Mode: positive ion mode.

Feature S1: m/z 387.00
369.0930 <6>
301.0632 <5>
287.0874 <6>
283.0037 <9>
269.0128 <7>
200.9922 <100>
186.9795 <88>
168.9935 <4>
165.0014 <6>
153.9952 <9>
Likely inorganic or metal-containing ion. A better scan would help confirm this. (p = 0.78).

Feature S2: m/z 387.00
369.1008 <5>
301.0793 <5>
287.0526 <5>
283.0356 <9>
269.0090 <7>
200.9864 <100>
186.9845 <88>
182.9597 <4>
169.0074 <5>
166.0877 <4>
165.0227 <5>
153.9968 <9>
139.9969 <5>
Likely inorganic or metal-containing ion. A better scan would help confirm this. (p = 0.78).

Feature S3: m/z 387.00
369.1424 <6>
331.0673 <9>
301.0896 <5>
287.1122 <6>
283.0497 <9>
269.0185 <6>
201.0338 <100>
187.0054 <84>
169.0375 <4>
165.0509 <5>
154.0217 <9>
Likely inorganic or metal-containing ion. A better scan would help confirm this. (p = 0.78).

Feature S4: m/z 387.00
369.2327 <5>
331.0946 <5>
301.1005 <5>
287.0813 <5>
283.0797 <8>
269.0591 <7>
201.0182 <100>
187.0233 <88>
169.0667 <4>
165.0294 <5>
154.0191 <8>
Likely inorganic or metal-containing ion. A better scan would help confirm this. (p = 0.78).

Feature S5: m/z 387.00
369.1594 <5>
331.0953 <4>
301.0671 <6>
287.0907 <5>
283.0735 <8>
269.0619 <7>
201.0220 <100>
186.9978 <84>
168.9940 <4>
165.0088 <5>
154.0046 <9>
Likely inorganic or metal-containing ion. A better scan would help confirm this. (p = 0.78).

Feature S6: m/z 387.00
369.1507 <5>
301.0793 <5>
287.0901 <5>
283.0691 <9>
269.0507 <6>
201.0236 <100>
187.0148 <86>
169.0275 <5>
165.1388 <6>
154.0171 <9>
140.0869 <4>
Likely inorganic or metal-containing ion. A better scan would help confirm this. (p = 0.78).

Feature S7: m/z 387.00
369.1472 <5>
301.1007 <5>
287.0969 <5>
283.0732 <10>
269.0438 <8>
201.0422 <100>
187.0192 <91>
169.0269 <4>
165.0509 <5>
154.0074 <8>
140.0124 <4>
Likely inorganic or metal-containing ion. A better scan would help confirm this. (p = 0.78).

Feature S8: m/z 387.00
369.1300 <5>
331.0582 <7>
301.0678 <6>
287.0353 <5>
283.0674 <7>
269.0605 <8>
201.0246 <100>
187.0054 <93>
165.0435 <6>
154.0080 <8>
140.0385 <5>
Likely inorganic or metal-containing ion. A better scan would help confirm this. (p = 0.78).

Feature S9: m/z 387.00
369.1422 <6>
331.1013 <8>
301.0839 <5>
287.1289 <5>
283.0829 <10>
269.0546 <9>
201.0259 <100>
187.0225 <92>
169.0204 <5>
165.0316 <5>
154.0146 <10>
Likely inorganic or metal-containing ion. A better scan would help confirm this. (p = 0.78).

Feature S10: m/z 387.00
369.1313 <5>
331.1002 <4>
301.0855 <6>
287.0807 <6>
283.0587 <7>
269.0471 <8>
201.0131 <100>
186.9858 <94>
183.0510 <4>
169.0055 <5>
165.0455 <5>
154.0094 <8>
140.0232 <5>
Likely inorganic or metal-containing ion. A better scan would help confirm this. (p = 0.78).

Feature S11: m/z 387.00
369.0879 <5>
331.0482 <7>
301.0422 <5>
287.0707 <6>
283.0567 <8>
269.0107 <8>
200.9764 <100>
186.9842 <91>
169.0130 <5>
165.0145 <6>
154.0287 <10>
Likely inorganic or metal-containing ion. A better scan would help confirm this. (p = 0.78).

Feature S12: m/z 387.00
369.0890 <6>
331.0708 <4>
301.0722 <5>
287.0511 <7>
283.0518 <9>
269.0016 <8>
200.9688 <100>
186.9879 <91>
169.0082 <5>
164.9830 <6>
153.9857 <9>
Likely inorganic or metal-containing ion. A better scan would help confirm this. (p = 0.78).

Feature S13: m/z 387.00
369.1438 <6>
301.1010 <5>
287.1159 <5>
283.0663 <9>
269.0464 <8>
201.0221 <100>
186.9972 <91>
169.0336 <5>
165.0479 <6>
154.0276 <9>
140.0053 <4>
Likely inorganic or metal-containing ion. A better scan would help confirm this. (p = 0.78).

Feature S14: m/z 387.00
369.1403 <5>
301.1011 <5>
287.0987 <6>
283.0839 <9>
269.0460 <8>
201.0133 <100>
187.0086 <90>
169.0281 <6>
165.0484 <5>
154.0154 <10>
Likely inorganic or metal-containing ion. A better scan would help confirm this. (p = 0.78).

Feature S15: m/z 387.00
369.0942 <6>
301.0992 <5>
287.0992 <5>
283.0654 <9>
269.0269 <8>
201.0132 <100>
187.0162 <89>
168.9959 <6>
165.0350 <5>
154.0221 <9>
Likely inorganic or metal-containing ion. A better scan would help confirm this. (p = 0.78).

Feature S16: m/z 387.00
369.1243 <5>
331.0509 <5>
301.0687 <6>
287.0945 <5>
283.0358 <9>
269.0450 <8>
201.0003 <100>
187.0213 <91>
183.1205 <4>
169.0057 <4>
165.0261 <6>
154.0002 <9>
Likely inorganic or metal-containing ion. A better scan would help confirm this. (p = 0.78).

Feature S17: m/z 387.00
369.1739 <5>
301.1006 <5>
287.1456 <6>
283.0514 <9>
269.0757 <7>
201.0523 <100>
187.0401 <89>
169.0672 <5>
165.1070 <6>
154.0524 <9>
Likely inorganic or metal-containing ion. A better scan would help confirm this. (p = 0.78).

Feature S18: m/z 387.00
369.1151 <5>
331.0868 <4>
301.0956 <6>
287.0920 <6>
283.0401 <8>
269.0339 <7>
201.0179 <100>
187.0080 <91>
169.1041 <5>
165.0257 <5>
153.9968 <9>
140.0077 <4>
Likely inorganic or metal-containing ion. A better scan would help confirm this. (p = 0.78).

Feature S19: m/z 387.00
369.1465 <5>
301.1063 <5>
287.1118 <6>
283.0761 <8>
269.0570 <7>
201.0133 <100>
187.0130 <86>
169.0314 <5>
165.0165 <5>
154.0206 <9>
Likely inorganic or metal-containing ion. A better scan would help confirm this. (p = 0.78).

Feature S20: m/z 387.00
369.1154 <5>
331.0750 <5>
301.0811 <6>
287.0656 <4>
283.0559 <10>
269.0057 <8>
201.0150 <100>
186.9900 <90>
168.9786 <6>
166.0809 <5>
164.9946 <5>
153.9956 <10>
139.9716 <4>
Likely inorganic or metal-containing ion. A better scan would help confirm this. (p = 0.78).

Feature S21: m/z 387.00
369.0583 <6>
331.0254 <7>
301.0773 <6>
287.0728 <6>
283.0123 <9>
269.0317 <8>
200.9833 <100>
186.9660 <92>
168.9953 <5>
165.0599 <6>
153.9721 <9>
Likely inorganic or metal-containing ion. A better scan would help confirm this. (p = 0.78).

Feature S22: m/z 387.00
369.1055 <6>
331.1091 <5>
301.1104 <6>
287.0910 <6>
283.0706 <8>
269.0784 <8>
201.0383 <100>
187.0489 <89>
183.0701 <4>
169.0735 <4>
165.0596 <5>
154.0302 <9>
Likely inorganic or metal-containing ion. A better scan would help confirm this. (p = 0.78).

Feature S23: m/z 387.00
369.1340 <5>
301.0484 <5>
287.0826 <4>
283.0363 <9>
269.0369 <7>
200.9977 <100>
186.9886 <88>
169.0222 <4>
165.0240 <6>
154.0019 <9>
Likely inorganic or metal-containing ion. A better scan would help confirm this. (p = 0.78).

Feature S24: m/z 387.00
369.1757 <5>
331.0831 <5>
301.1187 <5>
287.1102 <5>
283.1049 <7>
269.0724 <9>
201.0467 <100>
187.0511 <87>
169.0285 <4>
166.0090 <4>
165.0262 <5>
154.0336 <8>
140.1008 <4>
Likely inorganic or metal-containing ion. A better scan would help confirm this. (p = 0.78).

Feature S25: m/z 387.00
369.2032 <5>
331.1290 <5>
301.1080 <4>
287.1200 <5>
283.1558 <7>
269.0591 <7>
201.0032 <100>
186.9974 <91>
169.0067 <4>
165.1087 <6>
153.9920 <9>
Likely inorganic or metal-containing ion. A better scan would help confirm this. (p = 0.78).

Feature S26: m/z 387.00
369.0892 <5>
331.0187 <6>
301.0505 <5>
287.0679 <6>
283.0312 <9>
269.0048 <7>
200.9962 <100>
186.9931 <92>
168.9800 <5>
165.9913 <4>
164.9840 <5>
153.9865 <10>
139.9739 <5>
Likely inorganic or metal-containing ion. A better scan would help confirm this. (p = 0.78).

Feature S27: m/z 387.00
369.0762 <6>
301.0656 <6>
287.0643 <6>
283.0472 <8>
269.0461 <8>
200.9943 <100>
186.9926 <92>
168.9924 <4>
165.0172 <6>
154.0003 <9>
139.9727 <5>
Likely inorganic or metal-containing ion. A better scan would help confirm this. (p = 0.78).

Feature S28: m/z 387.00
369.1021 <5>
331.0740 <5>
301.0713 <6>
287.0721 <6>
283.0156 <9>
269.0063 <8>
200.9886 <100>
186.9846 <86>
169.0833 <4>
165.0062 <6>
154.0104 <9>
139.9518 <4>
Likely inorganic or metal-containing ion. A better scan would help confirm this. (p = 0.78).

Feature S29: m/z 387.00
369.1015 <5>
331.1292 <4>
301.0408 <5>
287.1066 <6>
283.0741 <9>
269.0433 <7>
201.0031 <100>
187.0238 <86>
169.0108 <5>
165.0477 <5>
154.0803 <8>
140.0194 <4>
Likely inorganic or metal-containing ion. A better scan would help confirm this. (p = 0.78).

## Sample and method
Source: Xenorhabdus nematophila
Mass spectrometer: LTQ Velos
Method: LTQ Velos LC-MS/MS
Data set: desferrioxamine Xenorhabdus
Keywords: Xenorhabdus, Siderorophore, Desferrioxamine
MassIVE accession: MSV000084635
